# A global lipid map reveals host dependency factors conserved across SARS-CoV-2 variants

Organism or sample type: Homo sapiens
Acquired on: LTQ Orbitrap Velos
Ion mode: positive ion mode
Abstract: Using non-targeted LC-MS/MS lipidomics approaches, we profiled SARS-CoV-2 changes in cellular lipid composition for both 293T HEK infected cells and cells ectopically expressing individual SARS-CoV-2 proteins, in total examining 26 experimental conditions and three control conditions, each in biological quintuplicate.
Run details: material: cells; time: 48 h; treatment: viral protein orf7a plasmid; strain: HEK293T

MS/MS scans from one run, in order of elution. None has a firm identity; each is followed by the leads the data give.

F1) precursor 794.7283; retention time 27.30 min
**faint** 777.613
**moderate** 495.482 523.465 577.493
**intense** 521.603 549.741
Ion formula probably C49H96NO6+. Much of the strong signal is not assigned to this ion.

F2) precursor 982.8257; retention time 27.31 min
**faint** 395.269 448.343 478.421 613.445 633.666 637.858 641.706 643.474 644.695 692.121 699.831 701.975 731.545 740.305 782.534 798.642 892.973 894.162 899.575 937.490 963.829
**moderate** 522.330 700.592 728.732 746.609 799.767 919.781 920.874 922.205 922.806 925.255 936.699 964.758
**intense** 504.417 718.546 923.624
Ion formula probably C58H113NO8P+. This ion alone may not settle the call.

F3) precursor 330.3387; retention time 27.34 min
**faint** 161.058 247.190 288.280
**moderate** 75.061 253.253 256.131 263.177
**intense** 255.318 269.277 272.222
Ion formula probably C20H44NO2+. Much of the strong signal is not assigned to this ion.

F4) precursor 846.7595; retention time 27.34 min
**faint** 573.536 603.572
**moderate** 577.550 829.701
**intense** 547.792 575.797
Ion formula C53H100NO6+; adduct and structure open. This scan alone may not settle the call. Much of the strong signal is not assigned to this ion.

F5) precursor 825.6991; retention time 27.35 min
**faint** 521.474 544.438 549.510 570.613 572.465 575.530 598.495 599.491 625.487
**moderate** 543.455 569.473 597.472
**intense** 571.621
Ion formula C51H94NaO6+; adduct and structure open. This scan alone may not settle the call.

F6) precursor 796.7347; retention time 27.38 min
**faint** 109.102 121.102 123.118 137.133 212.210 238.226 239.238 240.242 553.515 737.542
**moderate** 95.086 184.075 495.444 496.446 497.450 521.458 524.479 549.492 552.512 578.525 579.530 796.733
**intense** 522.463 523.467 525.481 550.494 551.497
Ion formula probably C49H96NO6+. The selected precursor is its M+2 isotope peak.

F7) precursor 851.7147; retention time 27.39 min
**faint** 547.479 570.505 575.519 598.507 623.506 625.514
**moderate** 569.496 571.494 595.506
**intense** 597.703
Ion formula C53H96NaO6+; adduct and structure open. This scan alone may not settle the call.

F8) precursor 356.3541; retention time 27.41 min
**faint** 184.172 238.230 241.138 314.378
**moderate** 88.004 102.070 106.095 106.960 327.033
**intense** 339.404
Ion formula probably C22H46NO2+. Much of the strong signal is not assigned to this ion.
